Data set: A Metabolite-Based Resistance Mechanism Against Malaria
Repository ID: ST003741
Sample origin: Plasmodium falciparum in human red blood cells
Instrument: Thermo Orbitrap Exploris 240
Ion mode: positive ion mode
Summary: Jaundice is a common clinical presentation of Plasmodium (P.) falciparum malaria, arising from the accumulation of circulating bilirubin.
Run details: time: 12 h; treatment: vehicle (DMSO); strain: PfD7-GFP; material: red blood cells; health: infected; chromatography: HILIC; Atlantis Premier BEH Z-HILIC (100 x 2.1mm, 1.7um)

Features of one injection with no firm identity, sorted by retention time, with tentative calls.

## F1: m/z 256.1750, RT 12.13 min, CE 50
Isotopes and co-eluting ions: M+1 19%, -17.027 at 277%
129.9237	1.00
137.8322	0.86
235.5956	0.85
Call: Ion formula probably C10H26NO6+. This ion alone may not settle the call. Some main peaks are unassigned, so the spectrum may be mixed.

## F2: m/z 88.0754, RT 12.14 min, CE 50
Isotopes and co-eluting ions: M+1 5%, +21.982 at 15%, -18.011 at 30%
88.0755	1.00 [C4H10NO+ precursor]
70.0651	0.64 [C4H8N+ loss of H2O]
43.0178	0.35 [C2H3O+ loss of C2H7N]
47.1965	0.11
Call: Likely formula C4H9NO ([M+H]+, ion C4H10NO+).
Ranked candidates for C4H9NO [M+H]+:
  Dimethylacetamide, CC(=O)N(C)C 12%
  3-aminobutan-2-one, CC(=O)C(C)N 7%
  pyrrolidin-3-ol, OC1CCNC1 4%
  2-(1-Aziridinyl)ethanol, OCCN1CC1 3%
  other 74%

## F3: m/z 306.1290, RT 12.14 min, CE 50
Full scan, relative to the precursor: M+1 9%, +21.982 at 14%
74.0602	1.00 [C3H8NO+]
58.0651	0.33 [C3H8N+]
155.8275	0.22
Call: Ion formula probably C11H20N3O7+.
Ranked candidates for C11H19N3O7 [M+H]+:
  Thr-Gly-Glu, CC(O)C(N)C(=O)NCC(=O)NC(CCC(=O)O)C(=O)O 37%
  Thr-Ala-Asp, CC(NC(=O)C(N)C(C)O)C(=O)NC(CC(=O)O)C(=O)O 4%
  other 59%

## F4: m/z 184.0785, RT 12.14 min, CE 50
72.0810	1.00 [C4H10N+ loss of C5H4OS]
113.1072	0.62
96.0811	0.30 [C6H10N+ loss of C3H4OS]
170.2117	0.29
Call: Likely formula C9H13NOS ([M+H]+, ion C9H14NOS+). A better scan would help confirm this. The spectrum may be mixed.

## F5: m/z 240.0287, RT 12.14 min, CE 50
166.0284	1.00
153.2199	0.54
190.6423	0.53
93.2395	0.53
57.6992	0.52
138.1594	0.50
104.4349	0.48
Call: Ion formula probably C13H6NO4+. A better scan would help confirm this. Some main peaks are unassigned, so the spectrum may be mixed. The spectrum may be mixed.

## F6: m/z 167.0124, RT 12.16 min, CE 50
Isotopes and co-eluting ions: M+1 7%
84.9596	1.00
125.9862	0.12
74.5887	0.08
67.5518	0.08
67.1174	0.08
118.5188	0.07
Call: Reads as calcium adduct ion (CaC5H7N2O2+). A better scan would help confirm this.

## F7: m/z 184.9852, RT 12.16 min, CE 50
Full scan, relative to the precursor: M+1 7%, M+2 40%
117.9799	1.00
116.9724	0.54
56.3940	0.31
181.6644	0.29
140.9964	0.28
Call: Reads as inorganic or metal-containing ion. A better scan would help confirm this.

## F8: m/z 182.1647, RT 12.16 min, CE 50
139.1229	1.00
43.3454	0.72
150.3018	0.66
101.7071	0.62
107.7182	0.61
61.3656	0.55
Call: Ion formula C10H20N3+; adduct and structure open. A better scan would help confirm this. Some main peaks are unassigned, so the spectrum may be mixed.

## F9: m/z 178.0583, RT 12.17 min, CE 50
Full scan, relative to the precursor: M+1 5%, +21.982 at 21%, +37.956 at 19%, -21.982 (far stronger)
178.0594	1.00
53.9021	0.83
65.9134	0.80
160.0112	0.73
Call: Ion formula C6H9N3NaO2+; adduct and structure open. This ion alone may not settle the call. Some main peaks are unassigned, so the spectrum may be mixed.

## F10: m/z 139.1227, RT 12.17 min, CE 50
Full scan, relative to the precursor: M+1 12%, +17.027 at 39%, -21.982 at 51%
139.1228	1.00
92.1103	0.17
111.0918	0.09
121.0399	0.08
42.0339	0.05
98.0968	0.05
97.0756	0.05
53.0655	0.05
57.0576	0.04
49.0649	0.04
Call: Ion formula C8H15N2+; adduct and structure open.

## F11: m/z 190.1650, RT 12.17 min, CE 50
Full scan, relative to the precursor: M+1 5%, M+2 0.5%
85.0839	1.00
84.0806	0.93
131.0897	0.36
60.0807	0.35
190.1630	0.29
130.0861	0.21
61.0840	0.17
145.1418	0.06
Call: Formula: undetermined. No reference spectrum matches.

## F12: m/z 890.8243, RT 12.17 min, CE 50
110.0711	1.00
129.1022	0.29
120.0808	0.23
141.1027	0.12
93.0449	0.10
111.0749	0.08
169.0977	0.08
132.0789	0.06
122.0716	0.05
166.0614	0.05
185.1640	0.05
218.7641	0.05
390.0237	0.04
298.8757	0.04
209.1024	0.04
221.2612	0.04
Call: By mass alone: 129.1022 C6H13N2O+, 122.0716 C6H8N3+, 120.0808 C8H10N+, 110.0711 C5H8N3+, 93.0449 C5H5N2+. Formula: undetermined. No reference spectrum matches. The spectrum may be mixed.

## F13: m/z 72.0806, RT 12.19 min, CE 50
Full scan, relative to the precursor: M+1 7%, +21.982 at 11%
72.0807	1.00 [C4H10N+ precursor]
55.0541	0.29 [C4H7+ loss of NH3]
44.0493	0.08 [C2H6N+ loss of C2H4]
43.5901	0.06
50.5267	0.06
47.5869	0.06
Call: Likely formula C4H9N ([M+H]+, ion C4H10N+).
Ranked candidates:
  Pyrrolidine, C1CCNC1 as [M+H]+ 22%
  1-aminobutan-2-ol, CCC(O)CN as [M+H-H2O]+ 3%
  other 75%

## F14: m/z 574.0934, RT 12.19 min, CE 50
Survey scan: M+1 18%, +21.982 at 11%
136.0616	1.00 [C5H6N5+]
97.0287	0.16 [C5H5O2+]
428.0343	0.09
427.4119	0.07
68.9082	0.07
288.1020	0.07
248.0485	0.07
Call: Likely formula C16H25N5O14P2 ([M+H]+, ion C16H26N5O14P2+). Likely class: Purine nucleotides.
Ranked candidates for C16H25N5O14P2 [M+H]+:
  CC1OC(OP(=O)(O)OP(=O)(O)OCC2OC(n3cnc4c(N)ncnc43)C(O)C2O)C(O)C(O)C1O 17%
  CC(OP(=O)(OCC1OC(n2cnc3c(N)ncnc32)C(O)C1O)OP(=O)(O)O)C(O)C(O)C(O)C=O 4%
  other 79%

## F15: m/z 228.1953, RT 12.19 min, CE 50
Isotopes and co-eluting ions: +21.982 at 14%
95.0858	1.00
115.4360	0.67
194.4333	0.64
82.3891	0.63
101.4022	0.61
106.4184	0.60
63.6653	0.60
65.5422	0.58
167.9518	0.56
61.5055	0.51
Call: Ion formula C13H26NO2+; adduct and structure open. A better scan would help confirm this. Some main peaks are unassigned, so the spectrum may be mixed.

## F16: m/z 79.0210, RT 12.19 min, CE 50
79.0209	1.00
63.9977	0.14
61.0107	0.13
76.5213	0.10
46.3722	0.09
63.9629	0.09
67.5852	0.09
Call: [M+H]+ of C2H6OS, probably Dimethyl sulfoxide, C[S+](C)[O-].

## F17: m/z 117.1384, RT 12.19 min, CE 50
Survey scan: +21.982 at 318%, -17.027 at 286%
72.0806	1.00 [C4H10N+ loss of C2H7N]
58.0650	0.87 [C3H8N+ loss of C3H9N]
100.1119	0.73 [C6H14N+ loss of NH3]
86.0969	0.42 [C5H12N+ loss of CH5N]
62.0386	0.34
117.1389	0.33 [C6H17N2+ precursor]
82.9824	0.33
Call: Likely formula C6H16N2 ([M+H]+, ion C6H17N2+). Likely class: Organonitrogen compounds.

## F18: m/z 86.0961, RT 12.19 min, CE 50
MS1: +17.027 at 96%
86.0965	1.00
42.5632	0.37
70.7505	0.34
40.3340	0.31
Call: Ion formula C5H12N+; adduct and structure open. A better scan would help confirm this.

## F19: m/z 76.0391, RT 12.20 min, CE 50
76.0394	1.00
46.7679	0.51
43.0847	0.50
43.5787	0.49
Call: Ion formula probably C2H6NO2+. A better scan would help confirm this. Some main peaks are unassigned, so the spectrum may be mixed.

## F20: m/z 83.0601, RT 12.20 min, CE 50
42.0338	1.00 [C2H4N+ loss of C2H3N]
83.0602	0.35 [C4H7N2+ precursor]
Call: Ion formula C4H7N2+; adduct and structure open. A better scan would help confirm this.

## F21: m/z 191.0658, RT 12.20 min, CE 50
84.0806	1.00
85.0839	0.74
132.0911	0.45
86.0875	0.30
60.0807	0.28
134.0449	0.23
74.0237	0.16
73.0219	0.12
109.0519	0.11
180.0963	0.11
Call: Likely formula C6H10N2O5 ([M+H]+, ion C6H11N2O5+). The spectrum may be mixed.

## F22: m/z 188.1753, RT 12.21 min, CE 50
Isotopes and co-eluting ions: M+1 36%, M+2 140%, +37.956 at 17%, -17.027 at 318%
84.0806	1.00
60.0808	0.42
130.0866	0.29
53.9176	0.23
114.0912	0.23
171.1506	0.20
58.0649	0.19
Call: By mass alone: 114.0912 C6H12NO+, 84.0806 C5H10N+, 60.0808 C3H10N+, 58.0649 C3H8N+. Formula: undetermined. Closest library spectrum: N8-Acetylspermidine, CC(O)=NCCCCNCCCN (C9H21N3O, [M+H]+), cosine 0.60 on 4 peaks; too weak to name it.
